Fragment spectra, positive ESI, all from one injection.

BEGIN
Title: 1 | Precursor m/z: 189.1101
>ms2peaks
97.0996 : 0.234 = C7H13+
98.1064 : 0.060
107.0834 : 0.087
125.0954 : 0.334 = C8H13O+
143.1035 : 0.085
146.9492 : 0.063
171.1021 : 1.000 = C9H15O3+
172.1020 : 0.189
173.1169 : 0.083
189.1118 : 0.759 = C9H17O4+ precursor
END
Tentatively Azelaic acid, O=C(O)CCCCCCCC(=O)O (C9H16O4, [M+H]+). Class: Fatty Acyls. This scan alone may not settle the call. Estimated probability 0.63. RT 3.2 min.
Structure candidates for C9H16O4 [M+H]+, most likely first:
  Azelaic acid, O=C(O)CCCCCCCC(=O)O (0.63)
  none of these (0.37)

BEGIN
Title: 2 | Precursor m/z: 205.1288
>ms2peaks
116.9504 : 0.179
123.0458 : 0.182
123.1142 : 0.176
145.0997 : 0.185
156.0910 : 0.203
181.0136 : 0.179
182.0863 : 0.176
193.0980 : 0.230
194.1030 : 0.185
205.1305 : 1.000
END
Ion formula probably C10H18N2NaO+. This ion alone may not settle the call. Much of the strong signal is not assigned to this ion. RT 3.4 min.

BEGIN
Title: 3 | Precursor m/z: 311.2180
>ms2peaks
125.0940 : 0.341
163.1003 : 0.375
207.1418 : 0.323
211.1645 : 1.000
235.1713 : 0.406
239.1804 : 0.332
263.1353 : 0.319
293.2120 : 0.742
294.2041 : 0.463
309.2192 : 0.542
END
Ion formula probably C18H31O4+. This scan alone may not settle the call. Much of the strong signal is not assigned to this ion. RT 3.8 min.

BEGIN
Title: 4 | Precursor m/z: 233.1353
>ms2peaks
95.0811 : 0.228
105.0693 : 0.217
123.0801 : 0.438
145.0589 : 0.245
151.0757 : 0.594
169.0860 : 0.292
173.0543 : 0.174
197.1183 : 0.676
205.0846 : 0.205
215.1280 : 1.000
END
Ion formula probably C11H21O5+. This scan alone may not settle the call. Much of the strong signal is not assigned to this ion. RT 3.1 min.

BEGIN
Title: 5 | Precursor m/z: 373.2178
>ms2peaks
109.1021 : 0.112 = C8H13+
135.1165 : 0.196 = C10H15+
136.1154 : 0.101
165.1595 : 0.103
175.1482 : 0.158 = C13H19+
193.1572 : 0.376 = C13H21O+
211.1684 : 1.000 = C13H23O2+
212.1688 : 0.148
245.0638 : 0.100 = C10H13O7+
371.1522 : 0.101
END
Tentatively CC1=C(CCC(C)OC2OC(CO)C(O)C(O)C2O)C(C)(C)CC(=O)C1 or a related isomer (C19H32O7, [M+H]+). This scan alone may not settle the call. Estimated probability 0.56. RT 3.2 min.
Structure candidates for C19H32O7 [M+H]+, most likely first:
  CC1=C(CCC(C)OC2OC(CO)C(O)C(O)C2O)C(C)(C)CC(=O)C1 (0.45)
  none of these (0.55)

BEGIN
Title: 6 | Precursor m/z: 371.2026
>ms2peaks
133.1006 : 1.000 = C10H13+
137.0958 : 0.666 = C9H13O+
144.0740 : 0.229
149.1312 : 0.191 = C11H17+
166.0920 : 0.172
191.1423 : 0.538 = C13H19O+
209.1532 : 0.739 = C13H21O2+
210.1577 : 0.201
229.1583 : 0.165 = C16H21O+
369.2148 : 0.296
END
Ion formula probably C19H31O7+. This scan alone may not settle the call. Estimated probability 0.86. RT 3.0 min.

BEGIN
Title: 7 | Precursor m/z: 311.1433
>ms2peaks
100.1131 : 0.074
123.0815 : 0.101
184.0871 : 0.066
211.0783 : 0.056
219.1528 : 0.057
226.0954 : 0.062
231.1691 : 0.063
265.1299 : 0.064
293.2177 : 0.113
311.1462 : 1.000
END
Ion formula probably C14H24NaO6+. This ion alone may not settle the call. RT 4.0 min.

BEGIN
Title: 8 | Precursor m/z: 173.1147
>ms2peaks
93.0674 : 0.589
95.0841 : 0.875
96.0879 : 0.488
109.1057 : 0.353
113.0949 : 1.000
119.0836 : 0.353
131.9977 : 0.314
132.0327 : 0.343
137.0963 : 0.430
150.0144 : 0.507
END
Ion formula probably C9H17O3+. This scan alone may not settle the call. Much of the strong signal is not assigned to this ion. RT 3.7 min.

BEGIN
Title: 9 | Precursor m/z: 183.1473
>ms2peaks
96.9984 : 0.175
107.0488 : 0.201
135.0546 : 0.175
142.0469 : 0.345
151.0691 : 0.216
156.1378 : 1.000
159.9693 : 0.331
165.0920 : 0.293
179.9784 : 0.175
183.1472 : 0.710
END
Ion formula probably C10H19N2O+. This scan alone may not settle the call. Much of the strong signal is not assigned to this ion. RT 3.3 min.

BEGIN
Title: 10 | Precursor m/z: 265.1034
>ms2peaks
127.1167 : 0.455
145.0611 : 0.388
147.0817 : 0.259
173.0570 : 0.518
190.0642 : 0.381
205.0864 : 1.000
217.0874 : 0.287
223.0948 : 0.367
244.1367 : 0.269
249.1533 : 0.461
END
The ion is C14H17O5+. This scan alone may not settle the call. Much of the strong signal is not assigned to this ion. RT 3.7 min.

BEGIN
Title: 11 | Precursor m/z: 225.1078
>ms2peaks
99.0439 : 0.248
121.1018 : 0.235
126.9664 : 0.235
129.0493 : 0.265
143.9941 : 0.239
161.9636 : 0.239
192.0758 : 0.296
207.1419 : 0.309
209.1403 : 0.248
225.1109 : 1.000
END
Ion formula probably C10H18NaO4+. This ion alone may not settle the call. Much of the strong signal is not assigned to this ion. RT 4.0 min.

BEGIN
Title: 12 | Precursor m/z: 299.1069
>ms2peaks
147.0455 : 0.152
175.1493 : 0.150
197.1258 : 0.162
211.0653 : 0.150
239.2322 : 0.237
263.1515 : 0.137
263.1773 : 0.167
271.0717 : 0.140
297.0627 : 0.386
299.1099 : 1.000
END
Ion formula probably C12H20NaO7+. This ion alone may not settle the call. Much of the strong signal is not assigned to this ion. RT 3.9 min.

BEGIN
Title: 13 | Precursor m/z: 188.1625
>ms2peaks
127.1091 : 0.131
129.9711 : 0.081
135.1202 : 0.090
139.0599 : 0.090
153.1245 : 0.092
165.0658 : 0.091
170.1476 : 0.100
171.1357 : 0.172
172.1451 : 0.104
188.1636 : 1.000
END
Ion formula probably C10H22NO2+. This scan alone may not settle the call. RT 3.7 min.

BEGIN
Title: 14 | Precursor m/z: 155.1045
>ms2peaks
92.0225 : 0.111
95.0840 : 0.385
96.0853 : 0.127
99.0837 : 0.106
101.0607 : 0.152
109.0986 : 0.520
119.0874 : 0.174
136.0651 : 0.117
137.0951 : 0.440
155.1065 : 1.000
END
Ion formula probably C9H15O2+. This scan alone may not settle the call. RT 3.8 min.

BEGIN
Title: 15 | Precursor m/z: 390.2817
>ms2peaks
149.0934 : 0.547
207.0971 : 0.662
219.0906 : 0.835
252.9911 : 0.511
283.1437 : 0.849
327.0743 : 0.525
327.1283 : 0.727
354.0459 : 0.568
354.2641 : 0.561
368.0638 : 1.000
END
Ion formula probably C20H40NO6+. This scan alone may not settle the call. Much of the strong signal is not assigned to this ion. RT 3.9 min.

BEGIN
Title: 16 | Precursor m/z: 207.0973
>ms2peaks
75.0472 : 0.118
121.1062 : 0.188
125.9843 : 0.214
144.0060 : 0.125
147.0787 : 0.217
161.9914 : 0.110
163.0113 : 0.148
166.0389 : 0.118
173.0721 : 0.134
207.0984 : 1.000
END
The ion is C10H16NaO3+. This ion alone may not settle the call. RT 3.3 min.

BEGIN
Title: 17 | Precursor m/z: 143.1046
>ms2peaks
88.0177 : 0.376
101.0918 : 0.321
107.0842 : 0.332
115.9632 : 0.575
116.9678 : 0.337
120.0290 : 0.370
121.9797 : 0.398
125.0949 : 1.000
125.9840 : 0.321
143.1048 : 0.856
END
Ion formula probably C8H15O2+. This scan alone may not settle the call. Much of the strong signal is not assigned to this ion. RT 3.4 min.

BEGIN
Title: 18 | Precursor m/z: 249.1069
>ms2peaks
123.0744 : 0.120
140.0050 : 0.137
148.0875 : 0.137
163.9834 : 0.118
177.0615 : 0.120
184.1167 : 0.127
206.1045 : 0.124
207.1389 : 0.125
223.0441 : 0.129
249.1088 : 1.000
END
Ion formula probably C12H18NaO4+. This ion alone may not settle the call. RT 3.8 min.

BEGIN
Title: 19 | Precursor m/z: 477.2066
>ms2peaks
211.0764 : 0.348 = C14H11O2+
223.0738 : 0.276 = C15H11O2+
261.1281 : 0.323 = C19H17O+
265.1375 : 0.231
267.1503 : 0.353
279.1397 : 0.832 = C19H19O2+
297.1494 : 1.000 = C19H21O3+
298.1512 : 0.323
315.1651 : 0.263
395.2025 : 0.236 = C21H31O7+
END
C25H33O9+; most likely C25H32O9 as [M+H]+. No structure assigned. This scan alone may not settle the call. Estimated probability 0.81. RT 3.4 min.

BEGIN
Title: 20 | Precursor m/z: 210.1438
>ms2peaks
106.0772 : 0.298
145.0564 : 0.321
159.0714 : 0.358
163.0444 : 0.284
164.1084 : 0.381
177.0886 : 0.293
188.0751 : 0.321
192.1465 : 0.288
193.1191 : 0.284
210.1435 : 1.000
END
Ion formula probably C10H21NNaO2+. This ion alone may not settle the call. Much of the strong signal is not assigned to this ion. RT 3.7 min.

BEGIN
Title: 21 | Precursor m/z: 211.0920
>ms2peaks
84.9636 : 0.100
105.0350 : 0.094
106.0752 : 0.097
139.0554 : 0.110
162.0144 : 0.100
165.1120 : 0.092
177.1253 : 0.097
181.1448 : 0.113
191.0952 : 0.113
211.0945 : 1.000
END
Ion formula probably C9H16NaO4+. This ion alone may not settle the call. RT 3.2 min.

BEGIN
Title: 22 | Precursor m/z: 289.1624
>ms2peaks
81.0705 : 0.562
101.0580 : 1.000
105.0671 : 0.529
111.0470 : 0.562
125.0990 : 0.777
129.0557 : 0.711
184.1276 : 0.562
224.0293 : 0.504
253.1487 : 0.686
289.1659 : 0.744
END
The ion is C14H25O6+. This scan alone may not settle the call. Much of the strong signal is not assigned to this ion. RT 4.0 min.

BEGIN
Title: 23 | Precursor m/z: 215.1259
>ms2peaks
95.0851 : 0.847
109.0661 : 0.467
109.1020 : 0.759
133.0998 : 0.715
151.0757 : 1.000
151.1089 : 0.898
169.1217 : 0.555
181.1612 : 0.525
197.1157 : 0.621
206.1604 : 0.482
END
Ion formula probably C11H19O4+. This scan alone may not settle the call. Much of the strong signal is not assigned to this ion. RT 3.9 min.

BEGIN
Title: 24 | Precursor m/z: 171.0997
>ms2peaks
81.0680 : 0.239 = C6H9+
97.1013 : 0.671 = C7H13+
107.0839 : 0.139 = C8H11+
111.0771 : 0.196
125.0954 : 1.000 = C8H13O+
126.0998 : 0.176
135.0804 : 0.266 = C9H11O+
143.1066 : 0.225 = C8H15O2+
153.0909 : 0.327 = C9H13O2+
171.1031 : 0.399 = C9H15O3+ precursor
END
Ion formula probably C9H15O3+. Estimated probability 0.71. RT 3.2 min.

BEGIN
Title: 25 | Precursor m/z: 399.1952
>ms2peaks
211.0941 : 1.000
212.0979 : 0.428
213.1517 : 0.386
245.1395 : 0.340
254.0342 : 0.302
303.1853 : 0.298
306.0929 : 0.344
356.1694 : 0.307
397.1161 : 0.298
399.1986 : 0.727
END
Ion formula probably C18H32NaO8+. This ion alone may not settle the call. RT 3.2 min.

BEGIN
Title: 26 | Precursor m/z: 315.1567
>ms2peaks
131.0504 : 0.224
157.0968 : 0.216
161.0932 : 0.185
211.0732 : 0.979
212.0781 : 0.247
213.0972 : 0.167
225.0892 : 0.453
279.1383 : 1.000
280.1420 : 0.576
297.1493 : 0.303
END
Ion formula probably C19H23O4+. This scan alone may not settle the call. RT 3.5 min.

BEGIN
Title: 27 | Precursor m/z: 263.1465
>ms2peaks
97.0993 : 0.311 = C7H13+
125.0954 : 0.241 = C8H13O+
171.0996 : 0.322 = C9H15O3+
173.0629 : 0.392
189.1104 : 0.380 = C9H17O4+
205.0855 : 0.314
217.0837 : 0.173
227.1271 : 0.989 = C12H19O4+
245.1386 : 1.000 = C12H21O5+
246.1424 : 0.199
END
Ion formula probably C12H23O6+. Estimated probability 0.82. RT 3.1 min.

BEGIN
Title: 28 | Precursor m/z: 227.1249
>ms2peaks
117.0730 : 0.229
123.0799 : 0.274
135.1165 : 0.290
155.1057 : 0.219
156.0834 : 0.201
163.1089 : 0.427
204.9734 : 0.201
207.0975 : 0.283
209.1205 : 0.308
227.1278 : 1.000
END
Ion formula probably C12H19O4+. This scan alone may not settle the call. Much of the strong signal is not assigned to this ion. RT 3.8 min.

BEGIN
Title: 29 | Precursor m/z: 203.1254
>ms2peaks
81.0776 : 0.065
102.9762 : 0.074
111.1137 : 0.081
121.1015 : 0.128 = C9H13+
139.1105 : 0.278 = C9H15O+
140.1146 : 0.079
149.0979 : 0.079
154.0758 : 0.072
185.1160 : 0.492 = C10H17O3+
203.1275 : 1.000 = C10H19O4+ precursor
END
Ion formula probably C10H19O4+. Estimated probability 0.66. RT 3.6 min.
Structure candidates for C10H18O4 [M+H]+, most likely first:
  Sebacic acid, O=C(O)CCCCCCCCC(=O)O (0.10)
  none of these (0.90)

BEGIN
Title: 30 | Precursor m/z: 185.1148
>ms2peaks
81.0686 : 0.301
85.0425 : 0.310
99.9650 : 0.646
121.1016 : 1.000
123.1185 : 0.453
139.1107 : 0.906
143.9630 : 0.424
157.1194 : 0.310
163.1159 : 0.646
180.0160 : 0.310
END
Ion formula probably C10H17O3+. This scan alone may not settle the call. Much of the strong signal is not assigned to this ion. RT 3.6 min.

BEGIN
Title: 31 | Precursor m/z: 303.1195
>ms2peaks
94.0421 : 0.130
137.0595 : 1.000 = C8H9O2+
138.0611 : 0.154
176.1519 : 0.078
206.1093 : 0.069
273.1042 : 0.081
283.1342 : 0.079
286.1158 : 0.084
292.2347 : 0.073
303.1216 : 0.107 = C17H19O5+ precursor
END
Ion formula probably C17H19O5+. This scan alone may not settle the call. Estimated probability 0.73. RT 3.5 min.

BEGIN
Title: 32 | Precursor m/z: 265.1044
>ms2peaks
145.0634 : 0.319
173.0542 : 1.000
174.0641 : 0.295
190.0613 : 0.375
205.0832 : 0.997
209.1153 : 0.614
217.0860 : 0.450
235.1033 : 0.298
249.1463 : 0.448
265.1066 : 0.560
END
The ion is C14H17O5+. This scan alone may not settle the call. RT 3.1 min.

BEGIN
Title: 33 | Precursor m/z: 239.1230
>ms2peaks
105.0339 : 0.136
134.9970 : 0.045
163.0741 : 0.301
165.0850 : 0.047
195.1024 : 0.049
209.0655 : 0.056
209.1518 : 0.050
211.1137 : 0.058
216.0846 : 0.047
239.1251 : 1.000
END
Ion formula probably C11H20NaO4+. This ion alone may not settle the call. RT 4.0 min.

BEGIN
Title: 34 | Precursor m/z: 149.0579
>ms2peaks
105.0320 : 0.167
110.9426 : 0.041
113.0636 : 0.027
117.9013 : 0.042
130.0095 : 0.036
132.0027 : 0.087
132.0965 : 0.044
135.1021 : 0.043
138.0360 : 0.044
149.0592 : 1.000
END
Ion formula probably C9H9O2+. May be an in-source fragment. RT 3.3 min.

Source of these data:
Species: Homo sapiens
Acquired on: maXis
Time: 4 months after first collection (Time2)
Extract: ethanol-water (1:1)
Method: maXis Impact, ESI positive
Material: hand skin swab
Title: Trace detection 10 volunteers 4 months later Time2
